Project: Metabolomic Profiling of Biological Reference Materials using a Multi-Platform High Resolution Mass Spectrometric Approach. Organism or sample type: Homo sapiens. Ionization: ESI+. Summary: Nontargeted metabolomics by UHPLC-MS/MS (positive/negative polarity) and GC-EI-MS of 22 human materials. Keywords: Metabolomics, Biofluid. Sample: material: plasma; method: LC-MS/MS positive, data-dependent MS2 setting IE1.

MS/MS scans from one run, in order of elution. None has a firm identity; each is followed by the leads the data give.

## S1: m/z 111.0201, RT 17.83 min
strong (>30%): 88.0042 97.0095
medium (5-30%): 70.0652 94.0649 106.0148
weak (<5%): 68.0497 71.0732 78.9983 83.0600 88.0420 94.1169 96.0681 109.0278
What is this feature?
No annotation.

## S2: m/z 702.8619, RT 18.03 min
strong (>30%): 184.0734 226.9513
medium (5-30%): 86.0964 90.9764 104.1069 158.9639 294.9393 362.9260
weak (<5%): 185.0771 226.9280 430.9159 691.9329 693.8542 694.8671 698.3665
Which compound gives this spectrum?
Small ions: 104.1069 C5H14NO+, 86.0964 C5H12N+.

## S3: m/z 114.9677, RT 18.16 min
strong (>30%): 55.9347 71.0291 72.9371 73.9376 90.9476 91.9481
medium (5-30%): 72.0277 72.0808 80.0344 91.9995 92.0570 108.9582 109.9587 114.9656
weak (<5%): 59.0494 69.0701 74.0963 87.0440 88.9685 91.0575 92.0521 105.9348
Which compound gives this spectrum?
Reads as inorganic or metal-containing ion. (p = 0.80)

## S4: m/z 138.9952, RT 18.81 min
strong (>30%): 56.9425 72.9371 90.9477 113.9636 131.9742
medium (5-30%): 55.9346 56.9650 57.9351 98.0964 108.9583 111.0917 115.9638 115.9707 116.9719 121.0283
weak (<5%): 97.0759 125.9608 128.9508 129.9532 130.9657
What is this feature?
Reads as inorganic or metal-containing ion. (p = 0.80)

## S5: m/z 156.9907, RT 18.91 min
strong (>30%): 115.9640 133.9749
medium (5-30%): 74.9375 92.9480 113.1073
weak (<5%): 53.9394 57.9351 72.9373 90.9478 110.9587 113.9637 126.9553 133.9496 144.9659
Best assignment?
Reads as inorganic or metal-containing ion. (p = 0.80)

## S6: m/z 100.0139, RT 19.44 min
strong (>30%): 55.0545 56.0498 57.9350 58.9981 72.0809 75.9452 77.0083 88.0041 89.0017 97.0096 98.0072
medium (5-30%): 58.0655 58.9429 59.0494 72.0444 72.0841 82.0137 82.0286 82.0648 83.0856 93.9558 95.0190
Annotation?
Unknown.

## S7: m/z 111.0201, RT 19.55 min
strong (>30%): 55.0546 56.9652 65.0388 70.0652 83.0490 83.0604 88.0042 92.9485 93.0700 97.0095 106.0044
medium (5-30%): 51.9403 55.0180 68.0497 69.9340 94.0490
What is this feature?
Small ions: 55.0180 C3H3O+.

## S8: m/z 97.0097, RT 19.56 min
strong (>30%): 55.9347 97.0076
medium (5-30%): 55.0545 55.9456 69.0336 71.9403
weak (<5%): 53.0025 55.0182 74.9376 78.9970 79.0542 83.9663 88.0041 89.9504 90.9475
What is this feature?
No confident match or formula.

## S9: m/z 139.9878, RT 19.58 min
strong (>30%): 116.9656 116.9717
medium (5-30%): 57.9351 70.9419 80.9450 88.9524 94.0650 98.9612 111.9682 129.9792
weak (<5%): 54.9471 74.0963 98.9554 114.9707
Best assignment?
Reads as inorganic or metal-containing ion. (p = 0.80)
